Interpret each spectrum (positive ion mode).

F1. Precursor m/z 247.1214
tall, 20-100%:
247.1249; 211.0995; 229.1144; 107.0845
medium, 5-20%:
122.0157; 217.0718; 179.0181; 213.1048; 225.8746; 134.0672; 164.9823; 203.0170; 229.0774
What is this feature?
Mass differences fit 2 H2O to 211.0995. Small ions: 107.0845 C8H11+. No confident formula. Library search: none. Retention 6.2 min.

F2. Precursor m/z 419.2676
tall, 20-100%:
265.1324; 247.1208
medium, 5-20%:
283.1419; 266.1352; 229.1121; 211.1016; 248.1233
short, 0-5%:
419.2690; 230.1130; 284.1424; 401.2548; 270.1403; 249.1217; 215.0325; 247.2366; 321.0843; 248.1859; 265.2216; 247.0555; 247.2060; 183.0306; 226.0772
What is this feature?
Ranked ion formulas (unconfirmed): C19H39N4O4S+ 0.12. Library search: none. Retention 6.1 min.

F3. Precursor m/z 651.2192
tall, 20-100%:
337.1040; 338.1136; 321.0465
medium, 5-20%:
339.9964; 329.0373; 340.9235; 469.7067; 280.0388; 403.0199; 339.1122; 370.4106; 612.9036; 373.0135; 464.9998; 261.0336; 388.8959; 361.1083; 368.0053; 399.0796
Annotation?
[2M+Na]+ of C18H18O5, probably Diethylene glycol dibenzoate, O=C(OCCOCCOC(=O)c1ccccc1)c1ccccc1. Another ion of the same compound would help confirm this. Confidence 0.81. Retention 1.0 min.
Annotated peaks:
  337.1040 C18H18NaO5+
  338.1136 C20H18O5+•
  361.1083 C13H22NaO10+
  373.0135 C15H10NaO10+

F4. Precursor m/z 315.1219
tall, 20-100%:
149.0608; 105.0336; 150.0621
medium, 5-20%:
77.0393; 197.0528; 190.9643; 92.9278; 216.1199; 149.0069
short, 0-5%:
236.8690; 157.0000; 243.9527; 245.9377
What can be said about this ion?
Composition C18H19O5+; not identified further. This scan alone may not settle the call. Retention 1.7 min.

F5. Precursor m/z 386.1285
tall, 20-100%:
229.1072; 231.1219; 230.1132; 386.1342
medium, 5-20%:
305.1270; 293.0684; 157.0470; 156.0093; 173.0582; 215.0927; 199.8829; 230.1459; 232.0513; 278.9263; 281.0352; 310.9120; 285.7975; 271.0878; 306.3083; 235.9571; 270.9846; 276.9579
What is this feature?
Likely formula C18H19N5O3S ([M+H]+, ion C18H20N5O3S+). Confidence 0.76. Retention 5.4 min.
Annotated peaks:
  156.0093 C4H4N4OS+•
  157.0470 C5H7N3O3+•
  215.0927 C11H11N4O+ loss of C7H9NO2S
  229.1072 C12H13N4O+ loss of C6H7NO2S
  293.0684 C12H13N4O3S+ loss of C6H7N
  305.1270 C17H15N5O+•
Chance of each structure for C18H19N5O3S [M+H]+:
  COc1ccc(C)c(Nc2nccnc2NS(=O)(=O)c2cccc(N)c2)c1, p=8%
  Nc1ccc(S(=O)(=O)Nc2nc3ccccc3nc2N2CCOCC2)cc1, p=4%
  other, p=88%

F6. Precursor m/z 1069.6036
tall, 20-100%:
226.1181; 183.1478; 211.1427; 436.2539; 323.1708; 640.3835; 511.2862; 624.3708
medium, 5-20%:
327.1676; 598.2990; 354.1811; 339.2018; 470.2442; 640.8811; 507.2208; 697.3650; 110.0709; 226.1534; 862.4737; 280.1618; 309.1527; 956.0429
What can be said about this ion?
Small ions: 110.0709 C5H8N3+. Possible markers: 110.0709 (histidine immonium). No confident formula. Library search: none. Retention 5.0 min.

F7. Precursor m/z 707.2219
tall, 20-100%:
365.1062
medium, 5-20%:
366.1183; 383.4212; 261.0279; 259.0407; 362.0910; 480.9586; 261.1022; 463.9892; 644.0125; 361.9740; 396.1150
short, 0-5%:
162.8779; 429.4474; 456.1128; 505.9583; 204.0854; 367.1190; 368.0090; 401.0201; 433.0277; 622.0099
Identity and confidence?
Tentative composition C24H44NaO22+. This scan alone may not settle the call. Confidence 0.70. Retention 1.3 min.
Annotated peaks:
  259.0407 C8H12NaO8+
  433.0277 C8H17O20+

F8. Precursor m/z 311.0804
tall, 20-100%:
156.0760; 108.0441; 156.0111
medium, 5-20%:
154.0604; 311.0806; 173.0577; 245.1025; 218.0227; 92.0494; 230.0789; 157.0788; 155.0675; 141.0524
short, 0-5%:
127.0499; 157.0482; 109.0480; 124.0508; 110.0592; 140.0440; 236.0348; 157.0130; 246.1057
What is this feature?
[M+H]+ of C12H14N4O4S, probably Sulfadimethoxine, COc1cc(NS(=O)(=O)c2ccc(N)cc2)nc(OC)n1. Confidence 0.78. Retention 3.9 min.
Annotated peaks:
  92.0494 C6H6N+ (*c1ccc(N)cc1)
  108.0441 C6H6NO+
  127.0499 C5H7N2O2+ loss of C7H8N2O2S
  154.0604 C6H8N3O2+ (*Nc1cc(OC)nc(OC)n1)
  156.0111 C6H6NO2S+ (*S(=O)(=O)c1ccc(N)cc1)
  156.0760 C6H10N3O2+ (*Nc1cc(OC)nc(OC)n1)
  173.0577 C9H7N3O+•
  218.0227 C6H8N3O4S+ (*S(=O)(=O)Nc1cc(OC)nc(OC)n1)
  245.1025 C12H13N4O2+ loss of H2O2S
  311.0806 C12H15N4O4S+ (precursor)
Chance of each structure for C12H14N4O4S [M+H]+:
  Sulfadimethoxine, COc1cc(NS(=O)(=O)c2ccc(N)cc2)nc(OC)n1, p=78%
  sulphamoprine, COc1cc(OC)nc(NS(=O)(=O)c2ccc(N)cc2)n1, p=9%
  Sulfadoxine, COc1ncnc(NS(=O)(=O)c2ccc(N)cc2)c1OC, p=5%
  other, p=8%

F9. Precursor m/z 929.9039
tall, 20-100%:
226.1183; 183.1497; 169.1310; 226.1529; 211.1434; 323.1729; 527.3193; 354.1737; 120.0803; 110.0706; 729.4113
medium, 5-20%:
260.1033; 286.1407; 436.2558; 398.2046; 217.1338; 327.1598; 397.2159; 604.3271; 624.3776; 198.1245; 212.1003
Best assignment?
Small ions: 120.0803 C8H10N+, 110.0706 C5H8N3+. Possible markers: 120.0803 (phenylalanine immonium), 110.0706 (histidine immonium). No confident formula. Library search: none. Retention 5.2 min.

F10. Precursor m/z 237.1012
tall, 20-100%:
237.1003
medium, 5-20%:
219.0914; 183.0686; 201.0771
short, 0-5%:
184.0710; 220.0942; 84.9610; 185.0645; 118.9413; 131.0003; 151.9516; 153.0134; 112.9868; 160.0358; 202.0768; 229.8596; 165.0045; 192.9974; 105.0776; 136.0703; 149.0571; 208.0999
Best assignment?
Tentative composition C15H13N2O+. This scan alone may not settle the call. Retention 5.2 min.

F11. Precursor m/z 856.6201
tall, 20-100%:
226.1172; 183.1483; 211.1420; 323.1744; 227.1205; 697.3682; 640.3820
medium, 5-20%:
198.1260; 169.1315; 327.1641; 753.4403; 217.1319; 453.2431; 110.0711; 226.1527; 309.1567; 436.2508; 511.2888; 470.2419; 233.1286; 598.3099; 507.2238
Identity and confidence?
No confident formula. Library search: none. Retention 5.1 min.

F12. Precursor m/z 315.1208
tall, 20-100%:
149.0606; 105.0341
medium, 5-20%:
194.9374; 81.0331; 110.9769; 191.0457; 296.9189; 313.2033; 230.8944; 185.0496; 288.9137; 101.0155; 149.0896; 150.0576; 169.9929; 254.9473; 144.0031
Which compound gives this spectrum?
Composition C18H19O5+; not identified further. This scan alone may not settle the call. Retention 1.2 min.

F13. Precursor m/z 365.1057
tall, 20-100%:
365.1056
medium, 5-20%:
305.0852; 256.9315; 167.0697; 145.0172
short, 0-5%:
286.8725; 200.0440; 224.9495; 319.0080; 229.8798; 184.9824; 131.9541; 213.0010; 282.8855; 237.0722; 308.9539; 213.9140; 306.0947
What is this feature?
Tentative composition C12H22NaO11+. This scan alone may not settle the call. Retention 1.3 min.

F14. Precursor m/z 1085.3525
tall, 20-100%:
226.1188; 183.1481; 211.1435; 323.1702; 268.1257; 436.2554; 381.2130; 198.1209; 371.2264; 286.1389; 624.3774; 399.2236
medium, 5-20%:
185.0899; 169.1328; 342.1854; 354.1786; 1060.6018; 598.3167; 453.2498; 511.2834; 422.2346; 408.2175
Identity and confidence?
No confident formula. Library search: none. Retention 5.2 min.

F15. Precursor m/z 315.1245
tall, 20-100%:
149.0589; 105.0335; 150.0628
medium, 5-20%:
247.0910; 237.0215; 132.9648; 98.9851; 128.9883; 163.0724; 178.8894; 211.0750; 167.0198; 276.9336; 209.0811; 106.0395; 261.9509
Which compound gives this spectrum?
[M+H]+ of C18H18O5; probably Diethylene glycol dibenzoate, O=C(OCCOCCOC(=O)c1ccccc1)c1ccccc1 or a near isomer. Confidence 0.86. Retention 3.4 min.
Annotated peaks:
  105.0335 C7H5O+
  149.0589 C9H9O2+ loss of C9H10O3
  209.0811 C11H13O4+ loss of C7H6O
  211.0750 C14H11O2+ loss of C4H8O3
Chance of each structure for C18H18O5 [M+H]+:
  Diethylene glycol dibenzoate, O=C(OCCOCCOC(=O)c1ccccc1)c1ccccc1, p=43%
  other, p=57%

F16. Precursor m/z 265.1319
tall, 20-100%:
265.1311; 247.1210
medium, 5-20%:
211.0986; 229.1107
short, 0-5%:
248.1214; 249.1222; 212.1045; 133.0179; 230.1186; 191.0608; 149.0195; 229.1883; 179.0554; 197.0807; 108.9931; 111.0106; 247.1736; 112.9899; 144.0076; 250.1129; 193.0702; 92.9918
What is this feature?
Tentative composition C17H17N2O+. This scan alone may not settle the call. Confidence 0.63. Retention 6.1 min.
Annotated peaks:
  211.0986 C14H13NO+•
  247.1210 C17H15N2+ loss of H2O
  265.1311 C17H17N2O+ (precursor)

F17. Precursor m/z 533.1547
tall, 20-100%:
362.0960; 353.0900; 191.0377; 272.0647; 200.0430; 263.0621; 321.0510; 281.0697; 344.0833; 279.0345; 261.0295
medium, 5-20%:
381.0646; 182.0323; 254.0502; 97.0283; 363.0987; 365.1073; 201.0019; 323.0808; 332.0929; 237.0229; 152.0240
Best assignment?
Mass differences fit C6H12O6 to 353.0900. Small ions: 97.0283 C5H5O2+. Ranked ion formulas (unconfirmed): C20H29N4O11S+ 0.16. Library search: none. Retention 0.9 min.

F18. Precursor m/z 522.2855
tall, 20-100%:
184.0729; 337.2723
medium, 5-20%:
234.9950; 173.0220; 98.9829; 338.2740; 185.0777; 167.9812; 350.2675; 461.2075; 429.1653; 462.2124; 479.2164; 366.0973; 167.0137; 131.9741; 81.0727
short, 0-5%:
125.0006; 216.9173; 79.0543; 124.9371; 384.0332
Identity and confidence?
Likely formula C24H44NO9P ([M+H]+, ion C24H45NO9P+). This scan alone may not settle the call. Confidence 0.71. Retention 6.3 min.
Annotated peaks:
  79.0543 C6H7+
  184.0729 C5H15NO4P+
  337.2723 C21H37O3+ loss of C3H8NO6P
  350.2675 C21H36NO3+ loss of C3H9O6P

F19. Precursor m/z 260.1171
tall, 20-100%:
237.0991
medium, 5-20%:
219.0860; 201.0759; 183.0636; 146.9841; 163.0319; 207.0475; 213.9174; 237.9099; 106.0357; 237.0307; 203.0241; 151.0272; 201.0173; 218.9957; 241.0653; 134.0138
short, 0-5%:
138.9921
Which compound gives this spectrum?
Reads as metal adduct ion. Confidence 0.73. Retention 5.2 min.

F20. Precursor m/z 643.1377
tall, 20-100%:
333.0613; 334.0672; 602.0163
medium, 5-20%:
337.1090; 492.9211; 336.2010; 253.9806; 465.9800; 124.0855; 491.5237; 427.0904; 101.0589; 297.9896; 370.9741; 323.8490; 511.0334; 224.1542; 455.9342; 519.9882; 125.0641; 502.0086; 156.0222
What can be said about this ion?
Tentative composition C24H28N8NaO8S2+. This scan alone may not settle the call. Confidence 0.74. Retention 3.9 min.
Annotated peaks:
  101.0589 C5H9O2+
  156.0222 C5H6N3OS+

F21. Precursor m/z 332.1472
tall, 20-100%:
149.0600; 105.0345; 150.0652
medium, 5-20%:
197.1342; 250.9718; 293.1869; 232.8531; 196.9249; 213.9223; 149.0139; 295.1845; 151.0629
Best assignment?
[M+NH4]+ of C18H18O5, probably Diethylene glycol dibenzoate, O=C(OCCOCCOC(=O)c1ccccc1)c1ccccc1. This scan alone may not settle the call. Confidence 0.71. Retention 1.9 min.
Annotated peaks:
  149.0600 C9H9O2+ (*CCOC(=O)c1ccccc1)
Chance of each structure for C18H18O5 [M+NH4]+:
  Diethylene glycol dibenzoate, O=C(OCCOCCOC(=O)c1ccccc1)c1ccccc1, p=71%
  other, p=29%

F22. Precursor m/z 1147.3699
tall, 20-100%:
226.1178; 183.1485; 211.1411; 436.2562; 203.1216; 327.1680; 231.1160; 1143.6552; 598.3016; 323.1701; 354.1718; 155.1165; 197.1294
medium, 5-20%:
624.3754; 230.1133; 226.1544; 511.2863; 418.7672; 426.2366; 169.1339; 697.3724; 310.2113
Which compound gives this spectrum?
Small ions: 169.1339 C9H17N2O+. No confident formula. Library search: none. Retention 5.2 min.

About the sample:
Organism: Homo sapiens
MS platform: maXis
Study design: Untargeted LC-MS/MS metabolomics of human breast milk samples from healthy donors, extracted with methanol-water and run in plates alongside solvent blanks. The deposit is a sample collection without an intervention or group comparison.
This injection: clinical group: healthy; material: breast milk; method: positive ESI, C18 RP-UPLC, maXis Impact, 5 uL injection; extract: methanol-water (4:1)
